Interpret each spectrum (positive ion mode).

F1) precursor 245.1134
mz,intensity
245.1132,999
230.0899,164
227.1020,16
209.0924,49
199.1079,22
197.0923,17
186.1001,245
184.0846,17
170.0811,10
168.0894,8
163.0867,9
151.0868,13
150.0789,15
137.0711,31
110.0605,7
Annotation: Likely Palythine, COC1=C(NCC(=O)O)CC(O)(CO)CC1=N (C10H16N2O5, [M+H]+). Eluted at 0.7 min.
Peaks: 137.0711 C7H9N2O+ (C3H8O4 lost); 151.0868 C8H11N2O+ (C2H6O4 lost); 197.0923 C9H13N2O3+ (CH4O2 lost); 199.1079 C9H15N2O3+ (CH2O2 lost); 209.0924 C10H13N2O3+ (2 H2O lost); 230.0899 C9H14N2O5+•; 245.1132 C10H17N2O5+ precursor
Candidates for C10H16N2O5 [M+H]+, with the chance of each: Palythine, COC1=C(NCC(=O)O)CC(O)(CO)CC1=N (79%); none of these (21%)

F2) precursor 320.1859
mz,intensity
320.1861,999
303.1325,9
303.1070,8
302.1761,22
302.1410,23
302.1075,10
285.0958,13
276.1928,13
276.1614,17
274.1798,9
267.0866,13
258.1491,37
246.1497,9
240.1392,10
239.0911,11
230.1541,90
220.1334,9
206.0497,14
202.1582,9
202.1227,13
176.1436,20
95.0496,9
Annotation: Best ion formula, uncertain: C18H26NO4+. Eluted at 0.7 min.
Peaks: 95.0496 C6H7O+; 176.1436 C12H18N+ (C6H8O4 lost); 202.1227 C13H16NO+ (C5H10O3 lost); 220.1334 C13H18NO2+ (C5H8O2 lost); 230.1541 C15H20NO+ (C3H6O3 lost); 240.1392 C16H18NO+ (C2H8O3 lost); 246.1497 C15H20NO2+ (C3H6O2 lost); 258.1491 C16H20NO2+ (C2H6O2 lost); 276.1614 C16H22NO3+ (C2H4O lost); 302.1761 C18H24NO3+ (H2O lost); 320.1861 C18H26NO4+ precursor

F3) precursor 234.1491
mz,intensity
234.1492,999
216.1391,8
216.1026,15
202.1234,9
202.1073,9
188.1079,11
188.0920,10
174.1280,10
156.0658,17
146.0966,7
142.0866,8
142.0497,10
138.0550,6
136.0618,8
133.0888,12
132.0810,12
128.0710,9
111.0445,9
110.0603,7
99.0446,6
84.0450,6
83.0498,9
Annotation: Best ion formula, uncertain: C14H20NO2+. Eluted at 0.7 min.
Peaks: 83.0498 C5H7O+ (C9H13NO lost); 84.0450 C4H6NO+ (C10H14O lost); 99.0446 C5H7O2+ (C9H13N lost); 110.0603 C6H8NO+ (C8H12O lost); 111.0445 C6H7O2+ (C8H13N lost); 128.0710 C6H10NO2+ (C8H10 lost); 132.0810 C9H10N+ (C5H10O2 lost); 138.0550 C7H8NO2+ (C7H12 lost); 142.0866 C7H12NO2+ (C7H8 lost); 146.0966 C10H12N+ (C4H8O2 lost); 174.1280 C12H16N+ (C2H4O2 lost); 188.1079 C12H14NO+ (C2H6O lost); 202.1234 C13H16NO+ (CH4O lost); 216.1391 C14H18NO+ (H2O lost); 234.1492 C14H20NO2+ precursor

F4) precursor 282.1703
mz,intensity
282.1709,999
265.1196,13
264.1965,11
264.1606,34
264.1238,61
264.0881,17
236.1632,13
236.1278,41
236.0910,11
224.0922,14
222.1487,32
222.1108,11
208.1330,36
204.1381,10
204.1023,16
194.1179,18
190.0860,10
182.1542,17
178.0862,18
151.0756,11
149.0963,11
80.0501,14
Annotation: Ion C15H24NO4+, likely [M+H]+ of C15H23NO4; structure open. Eluted at 0.7 min.

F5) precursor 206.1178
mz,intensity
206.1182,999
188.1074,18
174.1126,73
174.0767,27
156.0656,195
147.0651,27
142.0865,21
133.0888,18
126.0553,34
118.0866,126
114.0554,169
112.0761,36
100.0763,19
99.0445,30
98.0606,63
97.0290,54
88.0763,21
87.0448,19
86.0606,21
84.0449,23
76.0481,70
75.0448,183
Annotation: The ion is C12H16NO2+. Eluted at 1.0 min.
Peaks: 75.0448 C3H7O2+ (C9H9N lost); 84.0449 C4H6NO+ (C8H10O lost); 86.0606 C4H8NO+ (C8H8O lost); 87.0448 C4H7O2+ (C8H9N lost); 88.0763 C4H10NO+ (C8H6O lost); 97.0290 C5H5O2+ (C7H11N lost); 98.0606 C5H8NO+ (C7H8O lost); 99.0445 C5H7O2+ (C7H9N lost); 100.0763 C5H10NO+ (C7H6O lost); 112.0761 C6H10NO+ (C6H6O lost); 114.0554 C5H8NO2+ (C7H8 lost); 118.0866 C5H12NO2+ (C7H4 lost); 126.0553 C6H8NO2+ (C6H8 lost); 142.0865 C7H12NO2+ (C5H4 lost); 188.1074 C12H14NO+ (H2O lost); 206.1182 C12H16NO2+ precursor

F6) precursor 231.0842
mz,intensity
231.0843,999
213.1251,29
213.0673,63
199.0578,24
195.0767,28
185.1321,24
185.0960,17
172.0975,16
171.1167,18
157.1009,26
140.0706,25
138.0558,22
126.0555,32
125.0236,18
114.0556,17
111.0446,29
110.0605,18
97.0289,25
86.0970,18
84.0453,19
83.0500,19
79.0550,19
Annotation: Neutral losses: CH4O to 199.0578. By mass alone: 138.0558 C7H8NO2+, 126.0555 C6H8NO2+, 114.0556 C5H8NO2+, 110.0605 C6H8NO+, 79.0550 C6H7+. Eluted at 1.0 min.

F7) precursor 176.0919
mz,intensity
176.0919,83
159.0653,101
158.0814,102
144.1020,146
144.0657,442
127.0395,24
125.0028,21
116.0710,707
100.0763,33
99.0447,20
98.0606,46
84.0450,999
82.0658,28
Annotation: [M+H]+ of C7H13NO4; best candidate, uncertain: dimethyl 2-aminopentanedioate, COC(=O)CCC(N)C(=O)OC. Likely class: Carboxylic acids and derivatives. Eluted at 1.0 min.
Peaks: 84.0450 C4H6NO+ (C3H8O3 lost); 98.0606 C5H8NO+ (C2H6O3 lost); 116.0710 C5H10NO2+ (C2H4O2 lost); 144.0657 C6H10NO3+ (CH4O lost); 158.0814 C7H12NO3+ (H2O lost); 159.0653 C7H11O4+ (NH3 lost); 176.0919 C7H14NO4+ precursor
Candidates for C7H13NO4 [M+H]+, with the chance of each: dimethyl 2-aminopentanedioate, COC(=O)CCC(N)C(=O)OC (70%); none of these (30%)

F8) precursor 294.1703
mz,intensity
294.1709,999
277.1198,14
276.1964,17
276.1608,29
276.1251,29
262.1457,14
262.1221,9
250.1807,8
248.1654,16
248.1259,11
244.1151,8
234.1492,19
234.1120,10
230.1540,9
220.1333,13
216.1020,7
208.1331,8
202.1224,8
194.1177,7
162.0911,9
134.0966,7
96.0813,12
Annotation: The ion is C16H24NO4+. A better scan would help confirm this. Eluted at 0.7 min.
Peaks: 96.0813 C6H10N+ (C10H14O4 lost); 134.0966 C9H12N+ (C7H12O4 lost); 162.0911 C10H12NO+ (C6H12O3 lost); 194.1177 C11H16NO2+ (C5H8O2 lost); 202.1224 C13H16NO+ (C3H8O3 lost); 208.1331 C12H18NO2+ (C4H6O2 lost); 216.1020 C13H14NO2+ (C3H10O2 lost); 220.1333 C13H18NO2+ (C3H6O2 lost); 230.1540 C15H20NO+ (CH2O2 + H2O lost); 234.1492 C14H20NO2+ (C2H4O2 lost); 248.1654 C15H22NO2+ (CH2O2 lost); 250.1807 C15H24NO2+ (CO2 lost); 262.1457 C15H20NO3+ (CH4O lost); 276.1608 C16H22NO3+ (H2O lost); 294.1709 C16H24NO4+ precursor

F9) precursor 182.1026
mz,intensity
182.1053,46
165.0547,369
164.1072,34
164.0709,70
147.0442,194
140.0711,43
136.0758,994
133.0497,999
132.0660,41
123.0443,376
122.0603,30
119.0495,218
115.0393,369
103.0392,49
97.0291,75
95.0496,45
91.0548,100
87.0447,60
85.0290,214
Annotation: Ion C6H16NO5+, likely [M+NH4]+ of C6H12O5; structure open. Much of the strong signal is not assigned to this ion. Eluted at 0.9 min.

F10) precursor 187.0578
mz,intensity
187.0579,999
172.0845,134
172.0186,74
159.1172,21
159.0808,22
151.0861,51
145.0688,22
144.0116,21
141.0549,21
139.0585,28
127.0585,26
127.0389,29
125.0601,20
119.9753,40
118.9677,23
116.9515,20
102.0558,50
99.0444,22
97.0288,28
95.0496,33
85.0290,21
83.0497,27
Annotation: Best ion formula, uncertain: C6H12NaO5+. A better scan would help confirm this. Eluted at 0.8 min.

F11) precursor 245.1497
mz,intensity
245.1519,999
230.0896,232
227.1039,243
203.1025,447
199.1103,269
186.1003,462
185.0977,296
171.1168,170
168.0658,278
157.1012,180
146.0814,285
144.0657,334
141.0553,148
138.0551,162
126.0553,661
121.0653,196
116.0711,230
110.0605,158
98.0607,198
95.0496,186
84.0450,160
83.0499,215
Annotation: Ion C11H21N2O4+, likely [M+H]+ of C11H20N2O4; structure open. Eluted at 0.9 min.
Peaks: 83.0499 C5H7O+ (C6H14N2O3 lost); 84.0450 C4H6NO+ (C7H15NO3 lost); 95.0496 C6H7O+ (C5H14N2O3 lost); 98.0607 C5H8NO+ (C6H13NO3 lost); 110.0605 C6H8NO+ (C5H13NO3 lost); 116.0711 C5H10NO2+ (C6H11NO2 lost); 121.0653 C8H9O+ (C3H12N2O3 lost); 126.0553 C6H8NO2+ (C5H13NO2 lost); 141.0553 C7H9O3+ (C4H12N2O lost); 144.0657 C6H10NO3+ (C5H11NO lost); 146.0814 C6H12NO3+ (C5H9NO lost); 168.0658 C8H10NO3+ (C3H11NO lost); 203.1025 C8H15N2O4+ (C3H6 lost); 245.1519 C11H21N2O4+ precursor

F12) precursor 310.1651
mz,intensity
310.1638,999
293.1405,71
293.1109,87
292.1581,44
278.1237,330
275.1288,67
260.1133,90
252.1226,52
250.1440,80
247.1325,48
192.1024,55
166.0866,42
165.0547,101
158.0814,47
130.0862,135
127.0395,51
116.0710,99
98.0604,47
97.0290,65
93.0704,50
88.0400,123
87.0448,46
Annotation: Neutral losses: NH3 to 293.1405, H2O + NH3 to 275.1288, C2H4O2 to 250.1440. By mass alone: 158.0814 C7H12NO3+, 127.0395 C6H7O3+, 116.0710 C5H10NO2+, 98.0604 C5H8NO+, 97.0290 C5H5O2+, 93.0704 C7H9+, 88.0400 C3H6NO2+, 87.0448 C4H7O2+. Eluted at 0.8 min.

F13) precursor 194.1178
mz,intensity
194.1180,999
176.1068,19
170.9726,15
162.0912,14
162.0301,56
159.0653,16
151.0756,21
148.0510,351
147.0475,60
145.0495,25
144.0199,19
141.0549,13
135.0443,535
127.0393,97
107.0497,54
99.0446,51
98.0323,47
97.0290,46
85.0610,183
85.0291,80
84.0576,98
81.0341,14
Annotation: Best ion formula, uncertain: C11H16NO2+. Eluted at 1.0 min.
Peaks: 85.0291 C4H5O2+ (C7H11N lost); 97.0290 C5H5O2+ (C6H11N lost); 99.0446 C5H7O2+ (C6H9N lost); 107.0497 C7H7O+ (C4H9NO lost); 135.0443 C8H7O2+ (C3H9N lost); 194.1180 C11H16NO2+ precursor

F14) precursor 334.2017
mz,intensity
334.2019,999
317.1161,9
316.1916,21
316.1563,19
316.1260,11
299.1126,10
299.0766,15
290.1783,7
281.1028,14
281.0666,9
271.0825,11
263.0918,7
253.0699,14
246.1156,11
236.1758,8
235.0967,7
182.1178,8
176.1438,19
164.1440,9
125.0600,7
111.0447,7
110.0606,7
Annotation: Best ion formula, uncertain: C19H28NO4+. Eluted at 0.7 min.
Peaks: 110.0606 C6H8NO+; 111.0447 C6H7O2+; 125.0600 C7H9O2+; 164.1440 C11H18N+ (C8H10O4 lost); 176.1438 C12H18N+ (C7H10O4 lost); 182.1178 C10H16NO2+ (C9H12O2 lost); 235.0967 C13H15O4+ (C6H13N lost); 316.1916 C19H26NO3+ (H2O lost); 334.2019 C19H28NO4+ precursor

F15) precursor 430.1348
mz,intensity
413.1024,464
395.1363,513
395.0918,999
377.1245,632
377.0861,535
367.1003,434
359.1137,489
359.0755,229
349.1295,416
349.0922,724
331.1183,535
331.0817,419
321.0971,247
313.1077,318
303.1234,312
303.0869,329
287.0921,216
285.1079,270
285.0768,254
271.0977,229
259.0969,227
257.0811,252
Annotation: Ion C18H24NO11+, likely [M+NH4]+ of C18H20O11; structure open. Eluted at 0.7 min.
Peaks: 257.0811 C15H13O4+ (C3H11NO7 lost); 259.0969 C15H15O4+ (C3H9NO7 lost); 271.0977 C16H15O4+ (C2H9NO7 lost); 285.0768 C16H13O5+ (C2H11NO6 lost); 287.0921 C16H15O5+ (C2H9NO6 lost); 303.0869 C16H15O6+ (C2H9NO5 lost); 303.1234 C17H19O5+ (CH5NO6 lost); 321.0971 C16H17O7+ (C2H7NO4 lost); 331.0817 C17H15O7+ (CH9NO4 lost); 349.0922 C17H17O8+ (CH7NO3 lost)

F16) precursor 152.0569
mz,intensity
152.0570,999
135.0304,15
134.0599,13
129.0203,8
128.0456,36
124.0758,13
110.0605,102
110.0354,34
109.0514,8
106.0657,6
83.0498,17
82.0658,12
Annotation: The ion is C5H6N5O+. Eluted at 0.8 min.

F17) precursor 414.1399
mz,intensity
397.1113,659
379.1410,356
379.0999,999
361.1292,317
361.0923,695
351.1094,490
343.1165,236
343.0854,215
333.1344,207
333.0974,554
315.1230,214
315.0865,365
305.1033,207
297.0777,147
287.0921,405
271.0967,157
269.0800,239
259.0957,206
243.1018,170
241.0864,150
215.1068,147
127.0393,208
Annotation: Ion C18H24NO10+, likely [M+NH4]+ of C18H20O10; structure open. Eluted at 0.7 min.
Peaks: 127.0393 C6H7O3+; 215.1068 C14H15O2+ (C4H9NO8 lost); 241.0864 C15H13O3+ (C3H11NO7 lost); 243.1018 C15H15O3+ (C3H9NO7 lost); 271.0967 C16H15O4+ (C2H9NO6 lost); 287.0921 C16H15O5+ (C2H9NO5 lost); 297.0777 C17H13O5+ (CH11NO5 lost); 305.1033 C16H17O6+ (C2H7NO4 lost); 315.0865 C17H15O6+ (CH9NO4 lost); 333.0974 C17H17O7+ (CH7NO3 lost); 351.1094 C17H19O8+ (CH5NO2 lost); 361.0923 C18H17O8+ (2 H2O + NH3 lost)

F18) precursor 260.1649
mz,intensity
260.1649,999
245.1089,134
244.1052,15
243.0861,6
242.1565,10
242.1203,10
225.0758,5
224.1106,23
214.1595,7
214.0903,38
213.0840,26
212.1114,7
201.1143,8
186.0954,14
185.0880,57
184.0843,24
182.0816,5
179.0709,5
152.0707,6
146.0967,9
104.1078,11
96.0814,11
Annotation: By mass alone: 146.0967 C10H12N+, 104.1078 C5H14NO+, 96.0814 C6H10N+. Eluted at 0.7 min.

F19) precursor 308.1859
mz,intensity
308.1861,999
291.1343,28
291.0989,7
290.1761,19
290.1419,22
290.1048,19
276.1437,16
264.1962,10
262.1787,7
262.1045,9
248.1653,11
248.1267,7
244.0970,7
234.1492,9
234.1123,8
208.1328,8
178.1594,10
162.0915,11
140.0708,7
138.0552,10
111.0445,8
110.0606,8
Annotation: Best ion formula, uncertain: C17H26NO4+. Eluted at 0.7 min.
Peaks: 110.0606 C6H8NO+ (C11H18O3 lost); 111.0445 C6H7O2+ (C11H19NO2 lost); 138.0552 C7H8NO2+ (C10H18O2 lost); 140.0708 C7H10NO2+ (C10H16O2 lost); 162.0915 C10H12NO+ (C7H14O3 lost); 178.1594 C12H20N+ (C5H6O4 lost); 234.1492 C14H20NO2+ (C3H6O2 lost); 248.1653 C15H22NO2+ (C2H4O2 lost); 264.1962 C16H26NO2+ (CO2 lost); 290.1761 C17H24NO3+ (H2O lost); 308.1861 C17H26NO4+ precursor

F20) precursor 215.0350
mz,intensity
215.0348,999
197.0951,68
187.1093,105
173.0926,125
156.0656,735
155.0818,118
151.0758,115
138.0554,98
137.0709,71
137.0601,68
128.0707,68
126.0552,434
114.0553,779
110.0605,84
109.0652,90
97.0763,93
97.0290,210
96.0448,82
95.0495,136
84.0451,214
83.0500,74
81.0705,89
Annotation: The ion is C7H12NaO4S+. Another ion of the same compound would help confirm this. Eluted at 1.0 min.

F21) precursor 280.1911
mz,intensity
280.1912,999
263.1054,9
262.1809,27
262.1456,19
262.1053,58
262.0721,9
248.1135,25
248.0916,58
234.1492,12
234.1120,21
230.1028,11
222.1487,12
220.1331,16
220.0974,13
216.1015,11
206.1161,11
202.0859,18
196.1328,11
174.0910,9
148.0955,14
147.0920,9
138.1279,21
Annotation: Best ion formula, uncertain: C16H26NO3+. Another ion of the same compound would help confirm this. Eluted at 0.7 min.

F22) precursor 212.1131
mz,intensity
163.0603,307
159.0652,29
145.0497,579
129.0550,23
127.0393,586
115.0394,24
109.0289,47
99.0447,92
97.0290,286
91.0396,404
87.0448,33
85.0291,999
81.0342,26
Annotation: [M+NH4]+ of C7H14O6; a weak lead is Methyl beta-galactoside, COC1OC(CO)C(O)C(O)C1O or something close to it. Likely class: Organooxygen compounds. Eluted at 0.7 min.
Peaks: 85.0291 C4H5O2+ (C3H13NO4 lost); 91.0396 C3H7O3+ (C4H11NO3 lost); 97.0290 C5H5O2+ (C2H13NO4 lost); 99.0447 C5H7O2+ (C2H11NO4 lost); 109.0289 C6H5O2+ (CH13NO4 lost); 127.0393 C6H7O3+ (CH11NO3 lost); 145.0497 C6H9O4+ (CH9NO2 lost); 163.0603 C6H11O5+ (CH7NO lost)
Candidates for C7H14O6 [M+NH4]+, with the chance of each: Methyl beta-galactoside, COC1OC(CO)C(O)C(O)C1O (51%); 1-(5-hydroxy-4-methoxy-1,3-dioxan-2-yl)ethane-1,2-diol, COC1OC(C(O)CO)OCC1O (11%); none of these (38%)

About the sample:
Source given for the study: environmental samples
MS platform: Q Exactive
Preparation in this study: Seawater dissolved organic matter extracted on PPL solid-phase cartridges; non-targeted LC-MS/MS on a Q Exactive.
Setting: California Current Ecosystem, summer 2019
Extract: PPL solid-phase extraction
Material: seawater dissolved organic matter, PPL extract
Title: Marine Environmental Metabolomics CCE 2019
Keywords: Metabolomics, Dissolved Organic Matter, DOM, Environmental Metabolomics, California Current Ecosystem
